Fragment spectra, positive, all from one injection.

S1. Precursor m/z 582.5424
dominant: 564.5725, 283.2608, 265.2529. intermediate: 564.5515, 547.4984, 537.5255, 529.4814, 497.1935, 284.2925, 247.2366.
Tentative composition C36H72NO4+. A better scan would help confirm this. Observed at 12.2 min.

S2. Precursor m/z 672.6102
dominant: 672.6125 [C40H82NO6+ (precursor)], 654.6013 [C40H80NO5+ (loss of H2O)]. intermediate: 655.6120, 636.5853, 386.3480, 372.3385, 282.2792 [C18H36NO+]. minor: 389.3622 [C23H49O4+], 386.3296 [C22H44NO4+], 241.2010.
Tentative composition C40H82NO6+. This ion alone may not settle the call. Confidence 0.65. Observed at 12.2 min.

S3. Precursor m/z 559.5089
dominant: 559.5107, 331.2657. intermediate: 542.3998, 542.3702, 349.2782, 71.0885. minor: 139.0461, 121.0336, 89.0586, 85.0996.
Candidate ion formulas, none certain: C37H67O3+ 0.50. Top candidate: [M+H]+ of C37H66O3. Under C37H67O3+: peaks explained: 349.2782 C22H37O3+, 331.2657 C22H35O2+. Observed at 12.2 min.

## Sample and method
Source given for the study: unidentified soil organisms
Instrument: TripleTOF 5600
Study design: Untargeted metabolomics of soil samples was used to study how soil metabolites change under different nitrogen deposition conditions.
Method: positive mode, TripleTOF 5600
Material: soil
Study: Nitrogen deposition soil samples
